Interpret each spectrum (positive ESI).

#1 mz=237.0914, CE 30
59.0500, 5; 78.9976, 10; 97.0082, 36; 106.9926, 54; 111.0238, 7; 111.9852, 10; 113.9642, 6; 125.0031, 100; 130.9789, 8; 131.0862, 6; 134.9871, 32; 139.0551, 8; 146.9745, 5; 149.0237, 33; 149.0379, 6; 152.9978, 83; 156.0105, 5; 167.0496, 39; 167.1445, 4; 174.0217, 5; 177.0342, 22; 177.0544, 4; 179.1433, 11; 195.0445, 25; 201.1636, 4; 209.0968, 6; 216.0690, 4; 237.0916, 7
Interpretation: Formula: undetermined. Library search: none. The spectrum may be mixed. RT = 30.0 min

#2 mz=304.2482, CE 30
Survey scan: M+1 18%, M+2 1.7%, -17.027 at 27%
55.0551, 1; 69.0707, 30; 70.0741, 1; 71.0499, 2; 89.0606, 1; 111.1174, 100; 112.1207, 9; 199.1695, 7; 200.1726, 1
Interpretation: [M+NH4]+ of C16H30O4, probably 2,2,4-Trimethyl-1,3-pentadienol diisobutyrate, CC(C)C(=O)OCC(C)(C)C(OC(=O)C(C)C)C(C)C. Class: Carboxylic acids and derivatives. (p = 0.87). RT = 30.5 min.
Peak formulas, by exact mass: 69.0707 = C5H9+; 111.1174 = C8H15+; 199.1695 = C12H23O2+
Chance of each structure for C16H30O4 [M+NH4]+: 2,2,4-Trimethyl-1,3-pentadienol diisobutyrate, CC(C)C(=O)OCC(C)(C)C(OC(=O)C(C)C)C(C)C: 87%; (3-butanoyloxy-2,2,4-trimethylpentyl) butanoate, CCCC(=O)OCC(C)(C)C(OC(=O)CCC)C(C)C: 4%; something else: 9%

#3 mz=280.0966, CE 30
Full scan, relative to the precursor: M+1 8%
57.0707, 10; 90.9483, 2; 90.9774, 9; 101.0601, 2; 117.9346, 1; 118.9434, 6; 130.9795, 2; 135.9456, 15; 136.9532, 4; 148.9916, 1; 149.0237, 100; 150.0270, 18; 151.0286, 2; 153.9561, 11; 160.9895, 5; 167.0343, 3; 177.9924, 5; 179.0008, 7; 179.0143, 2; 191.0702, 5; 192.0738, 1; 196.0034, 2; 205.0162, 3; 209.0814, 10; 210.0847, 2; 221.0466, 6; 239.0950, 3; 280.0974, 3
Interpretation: Candidate ion formulas, none certain: C17H14NO3+, score 0.18. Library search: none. RT = 30.0 min

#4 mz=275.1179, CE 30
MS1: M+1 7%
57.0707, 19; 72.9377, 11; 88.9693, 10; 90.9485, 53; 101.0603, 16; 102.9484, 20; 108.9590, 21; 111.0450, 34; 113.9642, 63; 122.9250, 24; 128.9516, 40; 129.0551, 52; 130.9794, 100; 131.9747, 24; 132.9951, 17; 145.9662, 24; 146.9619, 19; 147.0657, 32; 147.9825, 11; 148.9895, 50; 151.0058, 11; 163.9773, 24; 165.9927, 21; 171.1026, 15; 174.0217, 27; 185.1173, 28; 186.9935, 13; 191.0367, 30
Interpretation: Probably not a sample metabolite as such: iron adduct ion, FeC11H25NO3+. (p = 0.91). RT = 30.0 min

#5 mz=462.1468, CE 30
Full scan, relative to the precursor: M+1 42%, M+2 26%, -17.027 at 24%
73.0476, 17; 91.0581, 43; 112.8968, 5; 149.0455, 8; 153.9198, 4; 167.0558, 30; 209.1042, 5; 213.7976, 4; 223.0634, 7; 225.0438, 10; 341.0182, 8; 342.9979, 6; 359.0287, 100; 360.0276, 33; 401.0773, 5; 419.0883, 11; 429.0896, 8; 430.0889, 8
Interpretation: Likely siloxane background ion. (p = 0.95). RT = 30.6 min

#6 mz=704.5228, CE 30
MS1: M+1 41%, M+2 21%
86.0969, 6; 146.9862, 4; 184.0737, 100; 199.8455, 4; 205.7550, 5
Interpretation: Likely formula C38H74NO8P ([M+H]+, ion C38H75NO8P+). Class: Glycerophospholipids. (p = 0.90). RT = 30.1 min.
Peak formulas, by exact mass: 86.0969 = C5H12N+; 184.0737 = C5H15NO4P+

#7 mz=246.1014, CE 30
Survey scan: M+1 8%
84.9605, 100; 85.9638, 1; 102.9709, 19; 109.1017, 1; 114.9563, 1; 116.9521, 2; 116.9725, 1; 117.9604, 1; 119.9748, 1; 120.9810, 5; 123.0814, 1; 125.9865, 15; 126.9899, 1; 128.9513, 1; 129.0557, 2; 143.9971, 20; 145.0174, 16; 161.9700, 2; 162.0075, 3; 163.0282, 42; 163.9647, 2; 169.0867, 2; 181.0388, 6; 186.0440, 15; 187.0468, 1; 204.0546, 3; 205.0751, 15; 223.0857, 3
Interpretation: Probably not a sample metabolite as such: calcium adduct ion, CaC9H20NO4+. (p = 0.85). RT = 30.4 min

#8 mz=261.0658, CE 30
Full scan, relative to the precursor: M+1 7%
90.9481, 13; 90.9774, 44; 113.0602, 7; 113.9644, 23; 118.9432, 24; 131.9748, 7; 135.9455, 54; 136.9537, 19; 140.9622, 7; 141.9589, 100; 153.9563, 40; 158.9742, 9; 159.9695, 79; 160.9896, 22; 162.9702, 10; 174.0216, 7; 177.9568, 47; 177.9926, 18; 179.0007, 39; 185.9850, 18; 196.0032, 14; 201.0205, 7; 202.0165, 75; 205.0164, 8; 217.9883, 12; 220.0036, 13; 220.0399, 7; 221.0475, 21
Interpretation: Probably not a sample metabolite as such: iron adduct ion, FeC9H19NO4+. (p = 0.83). RT = 30.1 min

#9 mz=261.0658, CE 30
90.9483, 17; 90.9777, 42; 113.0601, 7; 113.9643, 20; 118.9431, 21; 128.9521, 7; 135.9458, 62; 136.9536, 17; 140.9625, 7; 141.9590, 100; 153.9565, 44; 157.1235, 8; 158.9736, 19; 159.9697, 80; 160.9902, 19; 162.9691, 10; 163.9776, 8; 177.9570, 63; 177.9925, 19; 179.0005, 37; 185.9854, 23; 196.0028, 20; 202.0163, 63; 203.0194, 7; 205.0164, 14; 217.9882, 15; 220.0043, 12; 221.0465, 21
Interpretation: Probably not a sample metabolite as such: iron adduct ion, FeC9H19NO4+. (p = 0.83). RT = 30.6 min

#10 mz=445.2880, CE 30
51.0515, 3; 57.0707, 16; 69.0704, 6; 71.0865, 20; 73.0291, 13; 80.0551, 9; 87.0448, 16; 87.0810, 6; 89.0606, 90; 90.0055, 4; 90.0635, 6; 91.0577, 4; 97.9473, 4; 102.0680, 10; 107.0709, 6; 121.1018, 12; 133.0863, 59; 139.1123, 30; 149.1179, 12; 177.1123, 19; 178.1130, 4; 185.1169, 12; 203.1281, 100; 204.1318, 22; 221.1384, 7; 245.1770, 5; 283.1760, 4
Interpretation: Formula: undetermined. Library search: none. The spectrum may be mixed. RT = 30.5 min

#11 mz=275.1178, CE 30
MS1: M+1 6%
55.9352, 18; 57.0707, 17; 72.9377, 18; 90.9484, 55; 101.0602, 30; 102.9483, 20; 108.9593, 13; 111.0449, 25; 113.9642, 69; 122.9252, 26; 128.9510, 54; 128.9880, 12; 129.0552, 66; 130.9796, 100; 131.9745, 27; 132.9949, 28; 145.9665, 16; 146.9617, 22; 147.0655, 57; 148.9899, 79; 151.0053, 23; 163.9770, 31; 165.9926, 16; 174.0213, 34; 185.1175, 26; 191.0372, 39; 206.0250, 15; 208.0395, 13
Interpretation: Probably not a sample metabolite as such: iron adduct ion, FeC11H25NO3+. (p = 0.91). RT = 30.6 min

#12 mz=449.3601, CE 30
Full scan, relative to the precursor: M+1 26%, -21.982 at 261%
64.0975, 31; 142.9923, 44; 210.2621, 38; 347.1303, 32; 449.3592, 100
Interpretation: Ion formula C26H50NaO4+; adduct and structure open. This ion alone may not settle the call. Much of the strong signal is not assigned to this ion. RT = 30.1 min

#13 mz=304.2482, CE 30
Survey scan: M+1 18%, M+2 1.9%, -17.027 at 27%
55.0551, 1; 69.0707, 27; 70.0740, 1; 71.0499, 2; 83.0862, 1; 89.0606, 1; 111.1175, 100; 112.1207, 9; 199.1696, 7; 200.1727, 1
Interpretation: [M+NH4]+ of C16H30O4, probably 2,2,4-Trimethyl-1,3-pentadienol diisobutyrate, CC(C)C(=O)OCC(C)(C)C(OC(=O)C(C)C)C(C)C. Class: Carboxylic acids and derivatives. (p = 0.87). RT = 30.2 min.
Peak formulas, by exact mass: 69.0707 = C5H9+; 111.1175 = C8H15+; 199.1696 = C12H23O2+
Chance of each structure for C16H30O4 [M+NH4]+: 2,2,4-Trimethyl-1,3-pentadienol diisobutyrate, CC(C)C(=O)OCC(C)(C)C(OC(=O)C(C)C)C(C)C: 87%; (3-butanoyloxy-2,2,4-trimethylpentyl) butanoate, CCCC(=O)OCC(C)(C)C(OC(=O)CCC)C(C)C: 4%; something else: 9%

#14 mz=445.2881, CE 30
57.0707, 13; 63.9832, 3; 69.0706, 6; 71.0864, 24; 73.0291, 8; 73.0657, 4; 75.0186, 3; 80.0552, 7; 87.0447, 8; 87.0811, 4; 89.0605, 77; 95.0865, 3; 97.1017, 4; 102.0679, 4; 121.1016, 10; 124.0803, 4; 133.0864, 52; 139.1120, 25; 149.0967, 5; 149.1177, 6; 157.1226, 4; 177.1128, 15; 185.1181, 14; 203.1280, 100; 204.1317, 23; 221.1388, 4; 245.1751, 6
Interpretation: Formula: undetermined. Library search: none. The spectrum may be mixed. RT = 30.2 min

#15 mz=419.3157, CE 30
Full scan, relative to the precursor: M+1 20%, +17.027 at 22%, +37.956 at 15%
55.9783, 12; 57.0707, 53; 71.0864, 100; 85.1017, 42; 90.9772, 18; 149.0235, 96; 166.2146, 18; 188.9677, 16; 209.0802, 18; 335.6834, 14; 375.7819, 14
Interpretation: Likely formula C26H42O4 ([M+H]+, ion C26H43O4+). (p = 0.94). RT = 30.5 min.
Peak formulas, by exact mass: 57.0707 = C4H9+; 71.0864 = C5H11+; 85.1017 = C6H13+; 149.0235 = C8H5O3+
Chance of each structure for C26H42O4 [M+H]+: Diisononyl phthalate, CC(C)CCCCCCOC(=O)c1ccccc1C(=O)OCCCCCCC(C)C: 30%; Bis(3,5,5-trimethylhexyl) phthalate, CC(CCOC(=O)c1ccccc1C(=O)OCCC(C)CC(C)(C)C)CC(C)(C)C: 5%; bis(2,4-dimethylheptyl) benzene-1,2-dicarboxylate, CCCC(C)CC(C)COC(=O)c1ccccc1C(=O)OCC(C)CC(C)CCC: 3%; something else: 62%

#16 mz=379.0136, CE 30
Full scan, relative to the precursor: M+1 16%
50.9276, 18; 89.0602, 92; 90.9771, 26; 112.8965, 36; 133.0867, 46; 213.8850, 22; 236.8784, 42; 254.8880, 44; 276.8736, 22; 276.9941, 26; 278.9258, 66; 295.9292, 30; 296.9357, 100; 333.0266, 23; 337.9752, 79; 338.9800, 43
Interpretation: Likely inorganic or metal-containing ion. (p = 0.80). RT = 30.1 min

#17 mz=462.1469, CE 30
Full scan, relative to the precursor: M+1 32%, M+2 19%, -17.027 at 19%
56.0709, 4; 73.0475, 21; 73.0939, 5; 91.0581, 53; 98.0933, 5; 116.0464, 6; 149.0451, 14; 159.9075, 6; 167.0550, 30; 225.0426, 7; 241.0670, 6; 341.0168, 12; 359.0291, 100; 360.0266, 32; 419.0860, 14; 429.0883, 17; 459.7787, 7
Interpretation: Likely siloxane background ion. (p = 0.95). RT = 30.4 min

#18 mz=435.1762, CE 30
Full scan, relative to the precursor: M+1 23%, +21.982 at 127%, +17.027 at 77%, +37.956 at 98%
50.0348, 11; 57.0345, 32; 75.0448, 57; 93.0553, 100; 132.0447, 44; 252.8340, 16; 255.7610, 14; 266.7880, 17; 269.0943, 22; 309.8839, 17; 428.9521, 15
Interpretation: Ion formula probably C21H27N2O8+. This ion alone may not settle the call. (p = 0.84). RT = 30.5 min.
Peak formulas, by exact mass: 57.0345 = C3H5O+; 75.0448 = C3H7O2+; 93.0553 = C3H9O3+; 132.0447 = C8H6NO+

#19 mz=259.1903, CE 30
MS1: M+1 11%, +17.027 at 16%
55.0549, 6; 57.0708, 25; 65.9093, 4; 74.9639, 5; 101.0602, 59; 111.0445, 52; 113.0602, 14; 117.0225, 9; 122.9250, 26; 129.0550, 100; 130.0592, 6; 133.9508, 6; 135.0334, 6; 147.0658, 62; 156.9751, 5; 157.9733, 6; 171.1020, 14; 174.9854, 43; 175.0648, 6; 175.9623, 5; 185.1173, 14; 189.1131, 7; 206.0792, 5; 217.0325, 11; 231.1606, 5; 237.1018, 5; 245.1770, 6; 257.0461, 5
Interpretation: [M+H]+ of C14H26O4; best candidate, uncertain: dibutyladipate, CCCCOC(=O)CCCCC(=O)OCCCC. Class: Fatty Acyls. (p = 0.54). RT = 30.2 min.
Peak formulas, by exact mass: 55.0549 = C4H7+; 57.0708 = C4H9+; 101.0602 = C5H9O2+; 111.0445 = C6H7O2+; 113.0602 = C6H9O2+; 129.0550 = C6H9O3+; 147.0658 = C6H11O4+; 171.1020 = C9H15O3+; 185.1173 = C10H17O3+; 189.1131 = C9H17O4+; 231.1606 = C12H23O4+
Chance of each structure for C14H26O4 [M+H]+: dibutyladipate, CCCCOC(=O)CCCCC(=O)OCCCC: 54%; Diisobutyl adipate, CC(C)COC(=O)CCCCC(=O)OCC(C)C: 19%; something else: 27%

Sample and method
Source given for the study: Reticulitermes speratus
Instrument: Q Exactive
Sample metadata: organism: Reticulitermes speratus; isolate: SQMC_MT548; sex: female; tissue: Secondary queen midgut content
